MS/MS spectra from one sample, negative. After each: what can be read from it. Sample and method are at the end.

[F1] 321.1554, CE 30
298.6998 / 31; 92.4119 / 35; 72.3459 / 39; 60.0006 / 35; 59.0138 / 100 C2H3O2-
Interpretation: Tentative composition C14H25O8-. It comes off at 279 s.

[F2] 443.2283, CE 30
267.2344 / 55; 99.0458 / 29 C5H7O2-; 73.6638 / 25; 68.4363 / 26; 59.0139 / 100 C2H3O2-
Interpretation: Ion formula C22H35O9-; adduct and structure open. Another ion of the same compound would help confirm this. The spectrum may be mixed. It comes off at 279 s.

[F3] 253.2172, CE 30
253.2170 / 100 C16H29O2- precursor; 209.1547 / 59 C13H21O2- loss of C3H8; 63.0291 / 8; 59.0139 / 10 C2H3O2-
Interpretation: C16H29O2-; most likely C16H30O2 as [M-H]-. No structure assigned. It comes off at 279 s.

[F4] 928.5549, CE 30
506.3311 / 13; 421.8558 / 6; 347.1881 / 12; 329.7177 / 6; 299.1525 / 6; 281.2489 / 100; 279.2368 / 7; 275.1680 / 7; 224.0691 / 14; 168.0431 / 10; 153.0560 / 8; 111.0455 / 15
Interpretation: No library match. No confident formula. It comes off at 279 s.

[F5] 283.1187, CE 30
127.0391 / 56 C6H7O3-; 99.0450 / 65 C5H7O2-; 83.0501 / 100 C5H7O-; 57.0345 / 95 C3H5O-; 55.9703 / 52
Interpretation: Tentative composition C14H19O6-. The spectrum may be mixed. It comes off at 279 s.

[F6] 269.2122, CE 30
269.2117 / 100 C16H29O3- precursor; 109.9089 / 16; 59.0135 / 18 C2H3O2-
Interpretation: Ion formula C16H29O3-; adduct and structure open. This scan alone may not settle the call. The spectrum may be mixed. It comes off at 279 s.

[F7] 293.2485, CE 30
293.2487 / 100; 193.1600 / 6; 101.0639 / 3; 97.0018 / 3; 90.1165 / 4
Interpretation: Tentative composition C19H33O2-. It comes off at 280 s.

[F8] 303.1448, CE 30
301.2756 / 15; 269.9535 / 17; 87.0090 / 18 C3H3O3-; 73.0299 / 20 C3H5O2-; 59.0138 / 100 C2H3O2-
Interpretation: Tentative composition C14H23O7-. The spectrum may be mixed. It comes off at 280 s.

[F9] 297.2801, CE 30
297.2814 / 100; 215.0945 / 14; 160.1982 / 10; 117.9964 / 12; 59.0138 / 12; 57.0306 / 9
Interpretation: Tentative composition C19H37O2-. This scan alone may not settle the call. The spectrum may be mixed. It comes off at 280 s.

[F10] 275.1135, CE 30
275.1144 / 48 C12H19O7- precursor; 160.1172 / 25; 143.0719 / 58 C7H11O3-; 99.0456 / 39 C5H7O2-; 87.0087 / 37 C3H3O3-; 73.0290 / 29 C3H5O2-; 59.0138 / 100 C2H3O2-
Interpretation: Tentative composition C12H19O7-. The spectrum may be mixed. It comes off at 280 s.

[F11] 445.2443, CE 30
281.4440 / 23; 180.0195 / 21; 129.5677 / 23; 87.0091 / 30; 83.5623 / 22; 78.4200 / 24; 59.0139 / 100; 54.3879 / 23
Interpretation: Tentative composition C22H37O9-. This scan alone may not settle the call. Some main peaks are unassigned, so the spectrum may be mixed. The spectrum may be mixed. It comes off at 280 s.

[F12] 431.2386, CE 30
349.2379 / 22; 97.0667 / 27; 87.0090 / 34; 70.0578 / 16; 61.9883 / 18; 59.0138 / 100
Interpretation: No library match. No confident formula. The spectrum may be mixed. It comes off at 280 s.

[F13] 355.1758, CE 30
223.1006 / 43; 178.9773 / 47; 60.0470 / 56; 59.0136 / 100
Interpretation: Tentative composition C18H27O7-. The spectrum may be mixed. It comes off at 280 s.

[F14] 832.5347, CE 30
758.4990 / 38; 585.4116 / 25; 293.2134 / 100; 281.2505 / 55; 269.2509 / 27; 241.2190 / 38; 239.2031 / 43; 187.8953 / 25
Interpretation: Tentative composition C43H79NO12P-. It comes off at 280 s.

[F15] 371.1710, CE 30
362.6403 / 35; 175.7729 / 32; 87.0087 / 79 C3H3O3-; 85.0293 / 40 C4H5O2-; 59.0138 / 100 C2H3O2-
Interpretation: Ion formula C18H27O8-; adduct and structure open. The spectrum may be mixed. It comes off at 280 s.

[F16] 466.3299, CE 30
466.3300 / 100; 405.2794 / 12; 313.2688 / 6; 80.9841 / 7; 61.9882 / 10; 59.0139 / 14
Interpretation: Tentative composition C23H49NO6P-. It comes off at 281 s.

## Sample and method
Species: Caenorhabditis elegans
Mass spectrometer: Thermo Orbitrap ID-X Tribrid
Medium: NGM plates with OP50, 51 mM NaCl
Material: whole worms (day 1 adults)
Time: day 1 adult
Method: negative mode lipidomics, C18
Genotype: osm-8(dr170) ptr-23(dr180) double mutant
Run details: sample source: C.Elegans tissue
Study: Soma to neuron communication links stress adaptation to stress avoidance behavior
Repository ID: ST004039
